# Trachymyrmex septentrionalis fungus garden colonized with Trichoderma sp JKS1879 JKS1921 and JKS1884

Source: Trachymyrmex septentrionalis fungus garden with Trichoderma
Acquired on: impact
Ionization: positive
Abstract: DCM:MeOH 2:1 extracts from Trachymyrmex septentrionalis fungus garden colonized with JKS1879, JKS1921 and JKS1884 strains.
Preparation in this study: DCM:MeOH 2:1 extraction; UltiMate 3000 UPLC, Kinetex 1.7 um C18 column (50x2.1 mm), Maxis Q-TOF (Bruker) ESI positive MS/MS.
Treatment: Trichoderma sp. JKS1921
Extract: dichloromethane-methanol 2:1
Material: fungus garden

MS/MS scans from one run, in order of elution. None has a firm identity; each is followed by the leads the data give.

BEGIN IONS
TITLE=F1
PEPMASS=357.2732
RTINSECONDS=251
198.188 999 C12H24NO+
199.187 228
180.180 182
142.129 68
153.132 65
337.202 56
198.127 53
271.162 52
219.056 50
309.069 48
112.091 47
130.077 46
143.087 46 C11H11+
178.169 46
157.098 44 C7H13N2O2+
229.075 42
265.162 42
339.156 42
END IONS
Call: C19H37N2O4+; most likely C19H36N2O4 as [M+H]+. No structure assigned. Class: Carboxylic acids and derivatives. This scan alone may not settle the call.

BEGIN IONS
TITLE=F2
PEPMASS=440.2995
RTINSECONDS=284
236.165 999 C14H22NO2+
254.176 764 C14H24NO3+
180.106 555
198.114 463 C10H16NO3+
300.180 412 C15H26NO5+
152.110 207
214.124 202 C14H16NO+
194.119 202 C11H16NO2+
244.120 164 C11H18NO5+
301.187 157
170.118 151 C9H16NO2+
237.161 136
153.096 126
255.175 108
107.090 107
268.192 89 C15H26NO3+
229.128 88
125.099 80
END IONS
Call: Best ion formula, uncertain: C24H42NO6+.

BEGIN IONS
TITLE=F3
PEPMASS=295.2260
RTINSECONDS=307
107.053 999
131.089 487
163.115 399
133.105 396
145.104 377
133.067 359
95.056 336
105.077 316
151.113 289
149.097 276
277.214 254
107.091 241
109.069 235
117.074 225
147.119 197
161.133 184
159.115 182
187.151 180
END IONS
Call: Ion formula C18H31O3+; adduct and structure open. Some main peaks are unassigned, so the spectrum may be mixed.

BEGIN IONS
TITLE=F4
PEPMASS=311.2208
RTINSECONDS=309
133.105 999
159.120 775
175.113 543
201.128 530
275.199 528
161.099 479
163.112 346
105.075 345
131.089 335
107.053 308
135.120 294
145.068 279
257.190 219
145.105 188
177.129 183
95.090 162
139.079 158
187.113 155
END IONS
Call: Best ion formula, uncertain: C18H31O4+. This ion alone may not settle the call. Some main peaks are unassigned, so the spectrum may be mixed.

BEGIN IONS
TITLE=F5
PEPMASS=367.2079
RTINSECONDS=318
207.100 999 C10H16NaO3+
333.199 104
279.120 103 C13H20NaO5+ (C5H12O lost)
224.127 85
246.126 77
170.119 74
208.108 68
221.116 54 C11H18NaO3+
233.112 54
135.081 53 C9H11O+
261.106 53
196.136 51
234.121 42
242.138 40
205.123 35
154.126 33
165.095 29
334.205 28
END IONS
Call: A weak lead: FA 18:2;O4, C18H32O6, [M+Na]+.

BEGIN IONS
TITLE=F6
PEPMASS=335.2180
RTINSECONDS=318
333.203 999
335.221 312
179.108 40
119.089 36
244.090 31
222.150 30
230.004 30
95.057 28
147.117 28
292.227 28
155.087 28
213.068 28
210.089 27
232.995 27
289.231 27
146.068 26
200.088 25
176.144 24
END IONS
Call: Best ion formula, uncertain: C18H32NaO4+. This scan alone may not settle the call.

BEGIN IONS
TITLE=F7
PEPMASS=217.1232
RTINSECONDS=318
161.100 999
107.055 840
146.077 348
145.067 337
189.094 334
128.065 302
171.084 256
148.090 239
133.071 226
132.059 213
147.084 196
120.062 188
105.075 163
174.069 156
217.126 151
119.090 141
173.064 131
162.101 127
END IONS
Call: Best ion formula, uncertain: C14H17O2+. This scan alone may not settle the call. Some main peaks are unassigned, so the spectrum may be mixed.

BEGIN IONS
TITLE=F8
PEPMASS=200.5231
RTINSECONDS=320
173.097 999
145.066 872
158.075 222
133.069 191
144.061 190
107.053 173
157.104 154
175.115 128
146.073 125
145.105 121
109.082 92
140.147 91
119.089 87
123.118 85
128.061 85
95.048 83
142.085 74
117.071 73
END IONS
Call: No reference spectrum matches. No formula scored well.

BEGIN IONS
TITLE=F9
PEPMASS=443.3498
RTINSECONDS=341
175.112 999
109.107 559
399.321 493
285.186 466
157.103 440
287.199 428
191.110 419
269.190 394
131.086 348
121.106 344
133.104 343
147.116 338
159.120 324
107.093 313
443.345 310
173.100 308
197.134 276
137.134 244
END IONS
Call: Ion formula C29H47O3+; adduct and structure open.

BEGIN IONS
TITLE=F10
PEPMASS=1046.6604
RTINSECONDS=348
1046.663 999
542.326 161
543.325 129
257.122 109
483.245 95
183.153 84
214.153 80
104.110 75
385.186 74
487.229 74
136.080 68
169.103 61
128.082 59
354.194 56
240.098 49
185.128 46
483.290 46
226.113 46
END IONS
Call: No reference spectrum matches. No formula scored well. Fragments with one fitting formula: 169.103 C13H13+.

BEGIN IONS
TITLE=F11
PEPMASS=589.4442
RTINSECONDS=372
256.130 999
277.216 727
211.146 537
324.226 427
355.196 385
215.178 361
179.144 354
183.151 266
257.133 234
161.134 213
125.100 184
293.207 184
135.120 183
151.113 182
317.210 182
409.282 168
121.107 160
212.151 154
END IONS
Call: Best ion formula, uncertain: C36H61O6+.

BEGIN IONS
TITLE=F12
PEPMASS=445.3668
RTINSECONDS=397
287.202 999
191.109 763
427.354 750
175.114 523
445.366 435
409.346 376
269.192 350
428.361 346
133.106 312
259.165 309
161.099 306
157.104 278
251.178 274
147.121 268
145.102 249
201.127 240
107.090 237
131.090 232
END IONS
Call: Best ion formula, uncertain: C27H50NaO3+. This ion alone may not settle the call. Some main peaks are unassigned, so the spectrum may be mixed.

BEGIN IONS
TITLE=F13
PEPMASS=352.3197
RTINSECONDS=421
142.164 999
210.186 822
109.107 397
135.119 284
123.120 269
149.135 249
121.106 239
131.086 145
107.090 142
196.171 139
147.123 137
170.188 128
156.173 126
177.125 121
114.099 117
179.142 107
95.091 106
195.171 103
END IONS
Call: Best ion formula, uncertain: C22H42NO2+. Some main peaks are unassigned, so the spectrum may be mixed.

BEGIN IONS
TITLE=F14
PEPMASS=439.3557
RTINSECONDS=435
203.182 999 C15H23+
189.165 946 C14H21+
191.181 527 C14H23+
201.164 493 C15H21+
149.136 455
215.183 371
121.104 264
173.137 237
95.092 232
123.122 218
137.135 208
119.087 200 C9H11+
147.118 189 C11H15+
190.163 185
205.198 179 C15H25+
249.183 166
175.151 159
178.168 158
END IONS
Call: Ion formula C30H47O2+; adduct and structure open. This scan alone may not settle the call.

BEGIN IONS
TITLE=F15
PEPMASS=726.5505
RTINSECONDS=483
274.254 999 C19H32N+
275.238 688 C19H31O+
257.226 558 C19H29+
245.226 443 C18H29+
528.476 273
292.264 256 C19H34NO+
272.258 240 C16H34NO2+
546.486 235
145.104 209
276.240 202
159.118 158 C12H15+
529.474 142
258.231 134
193.197 123 C14H25+
131.090 109
246.225 104 C17H28N+
231.211 99 C17H27+
262.253 91 C18H32N+
END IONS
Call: C41H76NO9+; most likely C41H75NO9 as [M+H]+. No structure assigned.

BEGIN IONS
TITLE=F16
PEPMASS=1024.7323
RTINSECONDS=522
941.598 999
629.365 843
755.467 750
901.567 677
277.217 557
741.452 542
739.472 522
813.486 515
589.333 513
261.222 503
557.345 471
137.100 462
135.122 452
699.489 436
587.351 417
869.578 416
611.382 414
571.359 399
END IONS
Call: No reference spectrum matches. No formula scored well.

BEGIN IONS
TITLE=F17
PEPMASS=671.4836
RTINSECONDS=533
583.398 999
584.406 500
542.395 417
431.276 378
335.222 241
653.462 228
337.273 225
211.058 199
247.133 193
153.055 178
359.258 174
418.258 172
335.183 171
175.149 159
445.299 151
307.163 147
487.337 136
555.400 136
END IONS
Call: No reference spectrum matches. Tentative formulas, best first: C36H67N2O9+ (score 0.11, explains 87%).

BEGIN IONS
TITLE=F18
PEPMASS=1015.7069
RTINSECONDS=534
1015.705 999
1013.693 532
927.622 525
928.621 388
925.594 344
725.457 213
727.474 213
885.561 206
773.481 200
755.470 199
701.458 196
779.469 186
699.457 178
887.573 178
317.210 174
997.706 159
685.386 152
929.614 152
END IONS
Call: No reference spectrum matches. No formula scored well. Mass differences fit H2O to 997.706.

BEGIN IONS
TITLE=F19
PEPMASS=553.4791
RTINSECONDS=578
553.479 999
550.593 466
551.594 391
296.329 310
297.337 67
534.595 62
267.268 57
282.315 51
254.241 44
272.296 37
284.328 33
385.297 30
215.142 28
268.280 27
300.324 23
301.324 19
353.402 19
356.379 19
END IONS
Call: Best ion formula, uncertain: C32H66NaO5+. This ion alone may not settle the call.

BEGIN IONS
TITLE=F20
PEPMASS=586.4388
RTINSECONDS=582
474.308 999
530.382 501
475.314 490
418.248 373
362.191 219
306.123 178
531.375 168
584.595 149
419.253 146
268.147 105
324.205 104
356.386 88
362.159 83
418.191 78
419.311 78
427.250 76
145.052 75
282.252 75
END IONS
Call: Best ion formula, uncertain: C36H61NO3P+. This scan alone may not settle the call. Some main peaks are unassigned, so the spectrum may be mixed.

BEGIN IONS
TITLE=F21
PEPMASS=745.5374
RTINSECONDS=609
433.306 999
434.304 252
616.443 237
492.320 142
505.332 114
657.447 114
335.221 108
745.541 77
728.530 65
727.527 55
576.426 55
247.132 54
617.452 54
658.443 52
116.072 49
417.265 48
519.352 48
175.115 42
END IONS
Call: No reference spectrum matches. Tentative formulas, best first: C43H73N2O8+ (score 0.43, explains 89%).

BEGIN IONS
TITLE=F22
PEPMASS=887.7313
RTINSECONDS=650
757.596 999 C45H82NaO7+
758.593 547
887.734 212 C53H100NaO8+ (precursor)
759.602 148
869.732 96
573.373 85
501.349 80
501.374 74
687.539 63
551.512 60
207.101 59 C10H16NaO3+
502.355 56
447.337 52 C24H47O7+
645.507 51 C38H70NaO6+
574.370 49
745.589 47
631.477 45
756.583 44
END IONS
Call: Best ion formula, uncertain: C53H100NaO8+.

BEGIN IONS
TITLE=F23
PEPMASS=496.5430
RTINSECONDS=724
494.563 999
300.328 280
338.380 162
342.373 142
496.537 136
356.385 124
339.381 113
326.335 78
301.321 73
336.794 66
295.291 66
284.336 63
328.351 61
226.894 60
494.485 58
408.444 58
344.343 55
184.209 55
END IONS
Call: Ion formula C33H70NO+; adduct and structure open. This scan alone may not settle the call.
